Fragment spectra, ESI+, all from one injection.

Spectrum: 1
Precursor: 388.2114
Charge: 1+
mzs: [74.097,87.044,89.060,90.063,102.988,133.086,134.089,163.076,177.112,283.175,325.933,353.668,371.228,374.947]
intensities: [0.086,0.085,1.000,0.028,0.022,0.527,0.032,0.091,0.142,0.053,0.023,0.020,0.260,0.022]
assignment: [null,"C4H7O2+",null,null,null,null,null,"C10H11O2+",null,null,null,null,null,null]
-> Ion formula probably C22H30NO5+. It comes off at 9.0 min.

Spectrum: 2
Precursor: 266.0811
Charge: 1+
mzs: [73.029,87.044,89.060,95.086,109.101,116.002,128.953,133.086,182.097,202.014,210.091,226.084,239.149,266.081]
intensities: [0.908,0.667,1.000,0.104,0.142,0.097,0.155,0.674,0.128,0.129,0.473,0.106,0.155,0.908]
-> Ion formula probably C16H12NO3+. A better scan would help confirm this. It comes off at 3.7 min.

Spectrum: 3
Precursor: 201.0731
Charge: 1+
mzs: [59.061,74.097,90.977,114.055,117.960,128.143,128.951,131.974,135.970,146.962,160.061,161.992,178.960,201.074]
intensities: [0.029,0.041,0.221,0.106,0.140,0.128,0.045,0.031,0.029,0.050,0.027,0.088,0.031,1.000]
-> Not annotated. It comes off at 5.0 min.

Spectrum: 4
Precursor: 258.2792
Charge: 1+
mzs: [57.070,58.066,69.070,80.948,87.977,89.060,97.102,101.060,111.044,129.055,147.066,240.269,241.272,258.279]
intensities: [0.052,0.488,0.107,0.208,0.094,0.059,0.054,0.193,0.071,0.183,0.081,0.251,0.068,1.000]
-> Ion formula C16H36NO+; adduct and structure open. It comes off at 4.0 min.

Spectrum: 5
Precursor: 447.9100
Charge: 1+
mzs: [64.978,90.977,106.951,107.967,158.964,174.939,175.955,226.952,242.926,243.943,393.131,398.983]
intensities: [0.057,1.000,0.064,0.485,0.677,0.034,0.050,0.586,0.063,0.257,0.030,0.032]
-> Likely inorganic or metal-containing ion. It comes off at 7.6 min.

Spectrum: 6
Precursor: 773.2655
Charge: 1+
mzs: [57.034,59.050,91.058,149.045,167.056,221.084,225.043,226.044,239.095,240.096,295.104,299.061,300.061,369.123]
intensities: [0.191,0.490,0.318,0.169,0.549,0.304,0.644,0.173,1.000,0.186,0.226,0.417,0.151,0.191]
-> Likely siloxane background ion. It comes off at 6.5 min.

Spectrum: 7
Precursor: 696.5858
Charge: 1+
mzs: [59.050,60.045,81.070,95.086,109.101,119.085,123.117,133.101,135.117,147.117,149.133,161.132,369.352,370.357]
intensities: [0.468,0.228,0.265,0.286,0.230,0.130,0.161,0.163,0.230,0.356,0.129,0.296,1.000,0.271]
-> By mass alone: 161.132 C12H17+, 149.133 C11H17+, 147.117 C11H15+, 135.117 C10H15+, 133.101 C10H13+, 123.117 C9H15+, 119.085 C9H11+, 109.101 C8H13+, 95.086 C7H11+, 81.070 C6H9+, 60.045 C2H6NO+, 59.050 C3H7O+. It comes off at 6.0 min.

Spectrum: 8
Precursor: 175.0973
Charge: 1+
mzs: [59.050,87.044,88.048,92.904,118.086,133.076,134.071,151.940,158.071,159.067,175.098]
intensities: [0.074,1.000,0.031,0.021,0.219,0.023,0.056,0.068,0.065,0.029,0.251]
assignment: ["C3H7O+","C4H7O2+ (loss of C4H8O2)",null,null,null,null,null,null,null,null,"C8H15O4+ precursor"]
-> Ion formula probably C8H15O4+. This spectrum alone may not be enough to confirm it. It comes off at 4.5 min.

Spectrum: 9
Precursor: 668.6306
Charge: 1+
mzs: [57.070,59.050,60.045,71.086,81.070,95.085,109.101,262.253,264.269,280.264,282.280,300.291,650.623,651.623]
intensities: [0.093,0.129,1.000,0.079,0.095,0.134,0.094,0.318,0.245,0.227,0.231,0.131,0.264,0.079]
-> Candidate ion formulas, none certain: C45H82NO2+ 0.74; C40H82N3O4+ 0.23. Assuming C45H82NO2+: peaks explained: 650.623 C45H80NO+, 300.291 C18H38NO2+, 282.280 C18H36NO+, 280.264 C18H34NO+, 264.269 C18H34N+, 262.253 C18H32N+, 109.101 C8H13+, 95.085 C7H11+, 81.070 C6H9+, 71.086 C5H11+, 59.050 C3H7O+, 57.070 C4H9+. Precursor loses H2O to 650.623. It comes off at 6.2 min.

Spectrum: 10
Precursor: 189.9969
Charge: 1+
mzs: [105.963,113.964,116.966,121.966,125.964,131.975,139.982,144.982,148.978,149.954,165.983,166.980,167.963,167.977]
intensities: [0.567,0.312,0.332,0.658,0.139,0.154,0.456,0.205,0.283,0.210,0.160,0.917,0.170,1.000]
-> Likely inorganic or metal-containing ion. It comes off at 7.9 min.

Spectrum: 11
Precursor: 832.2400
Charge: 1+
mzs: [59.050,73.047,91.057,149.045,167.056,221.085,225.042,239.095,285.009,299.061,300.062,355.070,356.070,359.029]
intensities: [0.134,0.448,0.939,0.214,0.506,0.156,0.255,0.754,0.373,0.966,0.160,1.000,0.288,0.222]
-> Likely siloxane background ion. It comes off at 6.3 min.

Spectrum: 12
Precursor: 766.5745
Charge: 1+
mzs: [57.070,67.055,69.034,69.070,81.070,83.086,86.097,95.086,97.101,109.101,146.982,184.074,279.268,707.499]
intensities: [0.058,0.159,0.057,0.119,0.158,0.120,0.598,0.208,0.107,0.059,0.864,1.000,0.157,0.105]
assignment: ["C4H9+","C5H7+","C4H5O+","C5H9+","C6H9+","C6H11+","C5H12N+","C7H11+","C7H13+","C8H13+",null,"C5H15NO4P+","C19H35O+","C41H72O7P+ (loss of C3H9N)"]
-> Ion formula probably C44H81NO7P+. Class: Glycerophospholipids. It comes off at 5.3 min.

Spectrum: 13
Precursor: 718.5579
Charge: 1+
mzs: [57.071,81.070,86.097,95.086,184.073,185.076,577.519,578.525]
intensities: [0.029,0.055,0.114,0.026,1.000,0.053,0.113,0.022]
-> By mass alone: 86.097 C5H12N+, 81.070 C6H9+. It comes off at 5.1 min.

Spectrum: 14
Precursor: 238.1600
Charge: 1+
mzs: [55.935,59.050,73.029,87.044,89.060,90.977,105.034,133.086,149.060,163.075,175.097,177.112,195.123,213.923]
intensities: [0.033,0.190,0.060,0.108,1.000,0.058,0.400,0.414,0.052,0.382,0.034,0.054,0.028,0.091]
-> By mass alone: 89.060 C4H9O2+, 59.050 C3H7O+. Often a marker: 89.060 (polyethylene glycol unit); isomers are possible. It comes off at 8.1 min.

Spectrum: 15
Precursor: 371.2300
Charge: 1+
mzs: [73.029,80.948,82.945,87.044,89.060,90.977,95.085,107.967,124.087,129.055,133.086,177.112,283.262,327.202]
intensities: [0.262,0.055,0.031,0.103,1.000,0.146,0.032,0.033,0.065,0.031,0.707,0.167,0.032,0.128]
assignment: ["C3H5O2+",null,null,"C4H7O2+","C4H9O2+",null,null,null,null,null,"C6H13O3+","C8H17O4+",null,"C14H31O8+ (loss of C2H4O)"]
-> [M+H]+ of C16H34O9; best candidate, uncertain: Octaethylene glycol, OCCOCCOCCOCCOCCOCCOCCOCCO. It comes off at 4.8 min.
Ranked candidates for C16H34O9 [M+H]+: Octaethylene glycol, OCCOCCOCCOCCOCCOCCOCCOCCO: 64%; something else: 36%

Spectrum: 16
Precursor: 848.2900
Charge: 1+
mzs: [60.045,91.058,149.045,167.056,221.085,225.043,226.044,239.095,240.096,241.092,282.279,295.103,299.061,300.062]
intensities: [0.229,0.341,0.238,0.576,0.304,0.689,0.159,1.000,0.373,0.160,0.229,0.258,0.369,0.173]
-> By mass alone: 60.045 C2H6NO+. It comes off at 6.2 min.

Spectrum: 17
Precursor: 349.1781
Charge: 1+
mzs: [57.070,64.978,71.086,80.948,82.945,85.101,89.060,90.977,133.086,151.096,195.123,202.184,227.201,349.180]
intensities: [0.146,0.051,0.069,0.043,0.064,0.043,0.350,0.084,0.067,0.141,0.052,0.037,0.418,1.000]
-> Candidate ion formulas, none certain: C16H30O6P+ 0.53. If right, neutral C16H29O6P, [M+H]+. Assuming C16H30O6P+: assigned ions: 227.201 C14H27O2+, 133.086 C6H13O3+, 89.060 C4H9O2+, 85.101 C6H13+, 71.086 C5H11+, 57.070 C4H9+. It comes off at 4.5 min.

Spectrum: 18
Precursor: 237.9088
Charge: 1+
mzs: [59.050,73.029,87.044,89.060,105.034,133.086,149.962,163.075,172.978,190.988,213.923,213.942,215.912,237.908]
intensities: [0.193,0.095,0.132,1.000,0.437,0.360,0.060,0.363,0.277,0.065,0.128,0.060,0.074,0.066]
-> No confident match or formula. It comes off at 7.9 min.

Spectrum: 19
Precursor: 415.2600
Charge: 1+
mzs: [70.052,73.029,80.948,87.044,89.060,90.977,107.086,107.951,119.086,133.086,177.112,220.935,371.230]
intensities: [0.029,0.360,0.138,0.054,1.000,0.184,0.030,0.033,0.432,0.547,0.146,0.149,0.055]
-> Candidate ion formulas, none certain: C22H40O5P+ 0.54. If right, neutral C22H39O5P, [M+H]+. Assuming C22H40O5P+: fragment formulas: 119.086 C9H11+, 87.044 C4H7O2+, 73.029 C3H5O2+. It comes off at 4.1 min.

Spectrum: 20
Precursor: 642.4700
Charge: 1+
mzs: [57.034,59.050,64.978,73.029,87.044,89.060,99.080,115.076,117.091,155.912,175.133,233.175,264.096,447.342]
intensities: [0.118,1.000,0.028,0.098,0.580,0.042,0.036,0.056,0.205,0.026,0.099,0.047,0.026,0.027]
assignment: ["C3H5O+","C3H7O+",null,"C3H5O2+","C4H7O2+",null,null,"C6H11O2+","C6H13O2+",null,"C9H19O3+","C12H25O4+",null,null]
-> Ion formula probably C32H69NO9P+. This ion alone may not settle the call. It comes off at 6.6 min.

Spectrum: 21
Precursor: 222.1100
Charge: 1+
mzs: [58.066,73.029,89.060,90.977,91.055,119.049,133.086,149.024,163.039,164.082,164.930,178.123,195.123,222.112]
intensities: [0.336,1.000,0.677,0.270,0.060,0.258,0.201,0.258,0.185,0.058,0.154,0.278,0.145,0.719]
assignment: ["C3H8N+","C3H5O2+",null,null,"C7H7+","C8H7O+",null,"C8H5O3+ (loss of C4H11N)","C9H7O3+ (loss of C3H9N)",null,null,"C11H16NO+ (loss of CO2)",null,"C12H16NO3+ precursor"]
-> Ion C12H16NO3+, likely [M+H]+ of C12H15NO3; structure open. It comes off at 4.4 min.

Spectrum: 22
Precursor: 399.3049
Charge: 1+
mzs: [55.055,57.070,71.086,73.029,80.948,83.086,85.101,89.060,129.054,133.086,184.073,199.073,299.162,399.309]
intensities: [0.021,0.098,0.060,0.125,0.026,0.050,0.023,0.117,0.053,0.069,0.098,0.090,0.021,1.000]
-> By mass alone: 89.060 C4H9O2+, 85.101 C6H13+, 83.086 C6H11+, 73.029 C3H5O2+, 71.086 C5H11+, 57.070 C4H9+, 55.055 C4H7+. Often a marker: 89.060 (polyethylene glycol unit); isomers are possible. It comes off at 4.8 min.

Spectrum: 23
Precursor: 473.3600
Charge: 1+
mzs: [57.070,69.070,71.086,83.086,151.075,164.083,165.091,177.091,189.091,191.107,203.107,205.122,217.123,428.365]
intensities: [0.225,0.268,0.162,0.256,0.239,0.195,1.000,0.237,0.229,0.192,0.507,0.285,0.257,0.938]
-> Candidate ion formulas, none certain: C30H49O4+ 0.55; C28H50NaO4+ 0.10. Assuming C30H49O4+: main product ions: 217.123 C14H17O2+, 205.122 C13H17O2+, 203.107 C13H15O2+, 191.107 C12H15O2+, 189.091 C12H13O2+, 177.091 C11H13O2+, 165.091 C10H13O2+, 151.075 C9H11O2+, 83.086 C6H11+, 71.086 C5H11+, 69.070 C5H9+, 57.070 C4H9+. It comes off at 6.1 min.

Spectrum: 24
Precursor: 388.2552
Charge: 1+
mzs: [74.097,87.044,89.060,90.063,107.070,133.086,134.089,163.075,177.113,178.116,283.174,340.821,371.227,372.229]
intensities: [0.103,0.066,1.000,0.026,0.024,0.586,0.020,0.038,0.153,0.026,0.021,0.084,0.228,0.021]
assignment: [null,"C4H7O2+","C4H9O2+",null,null,"C6H13O3+",null,null,"C8H17O4+",null,null,null,"C16H35O9+ (loss of NH3)",null]
-> Likely Octaethylene glycol, OCCOCCOCCOCCOCCOCCOCCOCCO (C16H34O9, [M+NH4]+). It comes off at 8.1 min.
Ranked candidates for C16H34O9 [M+NH4]+: Octaethylene glycol, OCCOCCOCCOCCOCCOCCOCCOCCO: 89%; something else: 11%

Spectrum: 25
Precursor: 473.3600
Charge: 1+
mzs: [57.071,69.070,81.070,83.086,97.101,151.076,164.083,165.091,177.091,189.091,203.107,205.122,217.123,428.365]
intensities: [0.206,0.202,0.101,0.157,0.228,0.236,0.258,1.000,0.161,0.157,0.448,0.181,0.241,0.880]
assignment: ["C4H9+","C5H9+","C6H9+","C6H11+","C7H13+","C9H11O2+","C10H12O2+•","C10H13O2+","C11H13O2+","C12H13O2+","C13H15O2+","C13H17O2+","C14H17O2+",null]
-> Ion formula probably C28H50NaO4+. This ion alone may not settle the call. It comes off at 5.8 min.

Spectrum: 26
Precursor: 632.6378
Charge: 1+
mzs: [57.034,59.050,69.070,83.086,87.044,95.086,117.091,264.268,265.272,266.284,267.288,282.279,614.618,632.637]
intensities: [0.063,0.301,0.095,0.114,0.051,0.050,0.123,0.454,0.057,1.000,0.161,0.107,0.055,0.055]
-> Candidate ion formulas, none certain: C42H82NO2+ 0.20. By mass alone: 87.044 C4H7O2+, 83.086 C6H11+, 69.070 C5H9+, 59.050 C3H7O+, 57.034 C3H5O+. It comes off at 5.7 min.

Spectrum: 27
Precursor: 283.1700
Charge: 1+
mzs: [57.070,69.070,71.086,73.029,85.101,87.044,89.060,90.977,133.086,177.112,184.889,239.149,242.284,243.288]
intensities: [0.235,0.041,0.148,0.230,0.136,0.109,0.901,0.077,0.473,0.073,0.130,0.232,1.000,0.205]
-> By mass alone: 89.060 C4H9O2+, 87.044 C4H7O2+, 85.101 C6H13+, 73.029 C3H5O2+, 71.086 C5H11+, 57.070 C4H9+. Often a marker: 89.060 (polyethylene glycol unit); isomers are possible. It comes off at 4.9 min.

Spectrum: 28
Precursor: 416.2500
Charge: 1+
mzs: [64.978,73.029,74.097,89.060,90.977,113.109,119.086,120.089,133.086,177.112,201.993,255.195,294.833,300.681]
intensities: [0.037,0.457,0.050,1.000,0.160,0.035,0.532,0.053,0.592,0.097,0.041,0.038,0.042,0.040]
assignment: [null,"C3H5O2+",null,"C4H9O2+",null,null,"C9H11+",null,"C6H13O3+","C8H17O4+",null,null,null,null]
-> Ion C17H38NO10+, likely [M+NH4]+ of C17H34O10; structure open. It comes off at 3.8 min.
Ranked candidates for C17H34O10 [M+NH4]+: O=COCCOCCOCCOCCOCCOCCOCCOCCO (in silico): 22%; something else: 78%

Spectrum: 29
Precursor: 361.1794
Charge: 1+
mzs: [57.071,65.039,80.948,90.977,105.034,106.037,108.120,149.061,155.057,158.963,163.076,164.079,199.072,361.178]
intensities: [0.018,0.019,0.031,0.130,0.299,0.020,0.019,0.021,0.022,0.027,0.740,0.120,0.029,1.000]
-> Candidate ion formulas, none certain: C16H29N2O5S+ 0.13. It comes off at 4.6 min.

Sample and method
Sample origin: Homo sapiens
Acquired on: Q Exactive
Sample: extract: ethanol-water (9:1); run type: standard; method: C18 reverse phase, positive ESI, Q Exactive
